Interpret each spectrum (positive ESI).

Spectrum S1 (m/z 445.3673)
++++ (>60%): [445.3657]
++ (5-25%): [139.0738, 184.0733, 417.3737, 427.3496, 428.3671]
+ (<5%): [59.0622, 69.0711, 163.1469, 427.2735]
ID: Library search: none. No formula scored well. Neutral losses: CO to 417.3737. RT 306 s.

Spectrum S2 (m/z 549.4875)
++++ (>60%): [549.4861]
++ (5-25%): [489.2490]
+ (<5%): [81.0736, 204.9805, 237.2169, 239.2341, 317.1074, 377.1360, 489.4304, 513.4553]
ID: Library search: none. No formula scored well. RT 306 s.

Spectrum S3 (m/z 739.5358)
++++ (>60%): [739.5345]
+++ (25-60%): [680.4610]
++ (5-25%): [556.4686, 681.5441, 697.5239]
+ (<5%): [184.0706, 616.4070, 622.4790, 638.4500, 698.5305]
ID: Likely the lipid SM 34:2;O3 (C39H77N2O7P, [M+Na]+). RT 308 s.

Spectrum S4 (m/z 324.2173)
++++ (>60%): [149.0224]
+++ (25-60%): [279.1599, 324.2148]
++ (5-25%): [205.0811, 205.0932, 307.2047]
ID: Ion formula probably C18H30NO4+. Class: Benzene and substituted derivatives. This scan alone may not settle the call. RT 309 s.
Chance of each structure for C18H26O4 [M+NH4]+: Dipentyl phthalate, CCCCCOC(=O)c1ccccc1C(=O)OCCCCC 28% | something else 72%

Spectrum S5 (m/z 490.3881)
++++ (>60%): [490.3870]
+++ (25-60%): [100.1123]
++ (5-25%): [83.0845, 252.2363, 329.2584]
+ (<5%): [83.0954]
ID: Fragments: 100.1123 C6H14N+, 83.0845 C6H11+. Ion formula probably C30H52NO4+. RT 310 s.

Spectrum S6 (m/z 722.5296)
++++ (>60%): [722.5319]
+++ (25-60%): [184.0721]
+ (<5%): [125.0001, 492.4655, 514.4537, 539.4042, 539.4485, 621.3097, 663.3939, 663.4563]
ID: Ion formula probably C38H77NO9P+. This scan alone may not settle the call. RT 310 s.

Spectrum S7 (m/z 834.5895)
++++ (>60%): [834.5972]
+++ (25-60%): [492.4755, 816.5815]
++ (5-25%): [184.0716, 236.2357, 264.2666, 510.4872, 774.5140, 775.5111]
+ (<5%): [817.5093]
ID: Assigned ions: 816.5815 C44H82NO12+, 510.4872 C32H64NO3+, 492.4755 C32H62NO2+. Tentatively the lipid Hex2Cer 32:1;O2 (C44H83NO13, [M+H]+). RT 314 s.

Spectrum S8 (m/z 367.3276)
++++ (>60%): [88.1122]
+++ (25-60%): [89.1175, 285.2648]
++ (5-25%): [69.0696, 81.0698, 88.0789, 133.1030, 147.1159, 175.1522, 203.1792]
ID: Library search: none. No formula scored well. Low-mass fragments fit 147.1159 C11H15+, 88.1122 C5H14N+, 81.0698 C6H9+, 69.0696 C5H9+. RT 322 s.

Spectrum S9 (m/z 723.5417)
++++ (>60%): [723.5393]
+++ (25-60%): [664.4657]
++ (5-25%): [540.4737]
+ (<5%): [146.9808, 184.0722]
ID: Tentatively the lipid SM 34:2;O2 (C39H77N2O6P, [M+Na]+). RT 331 s.

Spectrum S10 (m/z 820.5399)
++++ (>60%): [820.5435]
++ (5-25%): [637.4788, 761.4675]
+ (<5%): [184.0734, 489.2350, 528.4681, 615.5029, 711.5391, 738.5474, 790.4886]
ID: Likely formula C44H80NO9P ([M+Na]+, ion C44H80NNaO9P+). This scan alone may not settle the call. RT 334 s.

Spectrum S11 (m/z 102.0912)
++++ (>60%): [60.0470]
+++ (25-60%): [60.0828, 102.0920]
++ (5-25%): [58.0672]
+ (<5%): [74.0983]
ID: Ion formula probably C5H12NO+. RT 338 s.

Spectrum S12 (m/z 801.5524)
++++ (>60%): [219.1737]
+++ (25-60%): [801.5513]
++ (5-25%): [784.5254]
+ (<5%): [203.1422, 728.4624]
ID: Assigned ions: 784.5254 C48H70N3O6+, 219.1737 C15H23O+. [M+NH4]+ of C48H69N3O6; best candidate, uncertain: Irganox 3114, CC(C)(C)c1cc(Cn2c(=O)n(Cc3cc(C(C)(C)C)c(O)c(C(C)(C)C)c3)c(=O)n(Cc3cc(C(C)(C)C)c(O)c(C(C)(C)C)c3)c2=O)cc(C(C)(C)C)c1O. Class: Benzene and substituted derivatives. RT 340 s.
Chance of each structure for C48H69N3O6 [M+NH4]+: Irganox 3114, CC(C)(C)c1cc(Cn2c(=O)n(Cc3cc(C(C)(C)C)c(O)c(C(C)(C)C)c3)c(=O)n(Cc3cc(C(C)(C)C)c(O)c(C(C)(C)C)c3)c2=O)cc(C(C)(C)C)c1O 65% | something else 35%

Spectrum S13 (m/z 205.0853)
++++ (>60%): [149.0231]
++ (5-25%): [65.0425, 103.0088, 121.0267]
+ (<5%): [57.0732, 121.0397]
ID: Ion formula probably C12H13O3+. This spectrum alone may not be enough to confirm it. RT 340 s.
Chance of each structure for C12H14O4 [M+H-H2O]+: Monobutyl phthalate, CCCCOC(=O)c1ccccc1C(=O)O 44% | something else 56%

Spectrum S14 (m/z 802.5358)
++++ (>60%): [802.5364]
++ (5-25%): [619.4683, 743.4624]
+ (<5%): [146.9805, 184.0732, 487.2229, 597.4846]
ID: Fragments: 743.4624 C41H69NaO8P+, 146.9805 C2H5NaO4P+. Likely the lipid PC 36:5 (C44H78NO8P, [M+Na]+). RT 352 s.

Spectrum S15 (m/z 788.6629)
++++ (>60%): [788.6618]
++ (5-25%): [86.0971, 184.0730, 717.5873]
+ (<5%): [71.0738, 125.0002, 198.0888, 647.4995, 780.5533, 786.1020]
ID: Main product ions: 717.5873 C40H82N2O6P+, 184.0730 C5H15NO4P+, 86.0971 C5H12N+. Tentatively the lipid SM 39:2;O2 (C44H87N2O6P, [M+NH4]+). RT 354 s.

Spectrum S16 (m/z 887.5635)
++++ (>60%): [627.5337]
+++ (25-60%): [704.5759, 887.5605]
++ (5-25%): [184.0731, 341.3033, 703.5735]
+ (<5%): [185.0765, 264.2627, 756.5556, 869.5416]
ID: Main product ions: 627.5337 C41H71O4+, 341.3033 C21H41O3+. Tentatively the lipid PI 38:4 (C47H83O13P, [M+H]+). RT 354 s.

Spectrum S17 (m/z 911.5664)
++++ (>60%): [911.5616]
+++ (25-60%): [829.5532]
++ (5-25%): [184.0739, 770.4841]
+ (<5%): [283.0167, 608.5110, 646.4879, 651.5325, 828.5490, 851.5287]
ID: Tentatively the lipid PI 38:3 (C47H85O13P, [M+Na]+). Another ion of the same compound would help confirm this. RT 368 s.

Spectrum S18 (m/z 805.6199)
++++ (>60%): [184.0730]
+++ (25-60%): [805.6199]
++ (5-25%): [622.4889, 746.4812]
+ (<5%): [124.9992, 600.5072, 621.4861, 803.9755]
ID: Likely formula C47H85N2O6P ([M+H]+, ion C47H86N2O6P+). Class: Sphingolipids. This scan alone may not settle the call. RT 370 s.

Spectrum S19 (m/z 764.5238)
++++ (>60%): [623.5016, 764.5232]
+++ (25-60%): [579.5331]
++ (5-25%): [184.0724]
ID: Composition C43H75NO8P+; not identified further. Class: Glycerophospholipids. This scan alone may not settle the call. RT 379 s.

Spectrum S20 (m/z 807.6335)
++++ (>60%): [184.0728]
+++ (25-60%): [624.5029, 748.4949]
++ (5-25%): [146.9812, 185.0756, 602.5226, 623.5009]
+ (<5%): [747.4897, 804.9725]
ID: Tentatively the lipid SM 42:5;O2 (C47H87N2O6P, [M+H]+). RT 390 s.

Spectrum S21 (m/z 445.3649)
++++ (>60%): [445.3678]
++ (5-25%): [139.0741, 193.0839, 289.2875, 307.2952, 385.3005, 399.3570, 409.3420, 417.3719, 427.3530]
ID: Composition C29H49O3+; not identified further. This scan alone may not settle the call. RT 399 s.

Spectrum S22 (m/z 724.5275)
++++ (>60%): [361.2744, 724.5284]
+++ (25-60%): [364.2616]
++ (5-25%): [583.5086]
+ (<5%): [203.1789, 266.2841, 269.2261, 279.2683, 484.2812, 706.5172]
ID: Fragment formulas: 583.5086 C39H67O3+, 361.2744 C23H37O3+. Tentatively the lipid PE O-36:5 (C41H74NO7P, [M+H]+). RT 401 s.

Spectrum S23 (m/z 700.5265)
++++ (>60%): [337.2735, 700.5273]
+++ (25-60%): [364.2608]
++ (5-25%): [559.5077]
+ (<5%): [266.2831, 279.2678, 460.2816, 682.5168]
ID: Assigned ions: 559.5077 C37H67O3+, 337.2735 C21H37O3+. Tentatively the lipid PE O-34:3 (C39H74NO7P, [M+H]+). RT 406 s.

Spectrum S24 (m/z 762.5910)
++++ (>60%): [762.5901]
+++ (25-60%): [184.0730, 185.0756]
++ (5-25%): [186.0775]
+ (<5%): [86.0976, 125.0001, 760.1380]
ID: Likely the lipid PC 34:1 (C42H82NO8P, [M+H]+). The selected precursor is its M+2 isotope peak. RT 408 s.

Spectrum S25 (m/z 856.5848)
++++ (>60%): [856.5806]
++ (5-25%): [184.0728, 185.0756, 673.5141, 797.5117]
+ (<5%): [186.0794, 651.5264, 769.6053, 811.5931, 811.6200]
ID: Ion formula probably C48H84NNaO8P+. Class: Glycerophospholipids. This scan alone may not settle the call. RT 416 s.

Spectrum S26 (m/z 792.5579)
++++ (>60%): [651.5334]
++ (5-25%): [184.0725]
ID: Ion formula probably C45H79NO8P+. Class: Glycerophospholipids. RT 417 s.

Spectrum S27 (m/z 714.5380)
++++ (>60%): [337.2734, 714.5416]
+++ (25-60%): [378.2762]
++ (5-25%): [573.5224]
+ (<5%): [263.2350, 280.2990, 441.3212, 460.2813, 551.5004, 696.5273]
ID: Fragment formulas: 573.5224 C38H69O3+, 337.2734 C21H37O3+. Ion formula probably C40H77NO7P+. RT 423 s.

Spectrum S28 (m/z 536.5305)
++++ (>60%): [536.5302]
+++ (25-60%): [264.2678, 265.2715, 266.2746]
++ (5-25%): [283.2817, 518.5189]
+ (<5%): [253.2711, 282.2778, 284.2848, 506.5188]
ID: Ion formula probably C35H68NO2+. The selected precursor is its M+2 isotope peak. RT 429 s.

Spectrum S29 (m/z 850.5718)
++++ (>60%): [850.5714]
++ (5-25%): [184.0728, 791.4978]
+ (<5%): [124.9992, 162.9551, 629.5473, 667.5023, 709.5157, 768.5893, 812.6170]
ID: Likely the lipid PC 38:3 (C46H86NO8P, [M+K]+). Another ion of the same compound would help confirm this. RT 433 s.

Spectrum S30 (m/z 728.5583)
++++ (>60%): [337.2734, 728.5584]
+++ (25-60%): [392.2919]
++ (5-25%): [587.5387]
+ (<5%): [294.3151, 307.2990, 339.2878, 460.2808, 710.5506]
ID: Fragment formulas: 587.5387 C39H71O3+, 337.2734 C21H37O3+. Tentatively the lipid PE O-36:3 (C41H78NO7P, [M+H]+). RT 442 s.

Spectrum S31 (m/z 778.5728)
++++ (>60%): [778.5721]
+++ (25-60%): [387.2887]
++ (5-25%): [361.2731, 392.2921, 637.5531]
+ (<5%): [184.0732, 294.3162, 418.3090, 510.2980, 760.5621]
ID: Main product ions: 387.2887 C25H39O3+, 361.2731 C23H37O3+. Tentatively the lipid PE O-40:6 (C45H80NO7P, [M+H]+). RT 443 s.

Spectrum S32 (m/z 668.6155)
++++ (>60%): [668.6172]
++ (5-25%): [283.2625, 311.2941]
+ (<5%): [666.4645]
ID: Fragments: 311.2941 C20H39O2+, 283.2625 C18H35O2+. Ion formula probably C41H82NO5+. RT 445 s.

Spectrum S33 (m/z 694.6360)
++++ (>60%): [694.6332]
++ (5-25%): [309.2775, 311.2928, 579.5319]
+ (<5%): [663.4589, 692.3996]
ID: Ion formula probably C43H84NO5+. This scan alone may not settle the call. RT 455 s.

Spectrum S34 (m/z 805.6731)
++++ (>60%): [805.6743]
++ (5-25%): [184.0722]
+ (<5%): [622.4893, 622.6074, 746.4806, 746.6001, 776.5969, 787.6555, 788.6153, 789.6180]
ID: Ion formula probably C45H94N2O7P+. This scan alone may not settle the call. RT 455 s.

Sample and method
Organism: Homo sapiens
Preparation in this study: Serum lipid extraction.
Material: serum
Method: LC-QTOF positive mode
Clinical group: benign multiple sclerosis
Data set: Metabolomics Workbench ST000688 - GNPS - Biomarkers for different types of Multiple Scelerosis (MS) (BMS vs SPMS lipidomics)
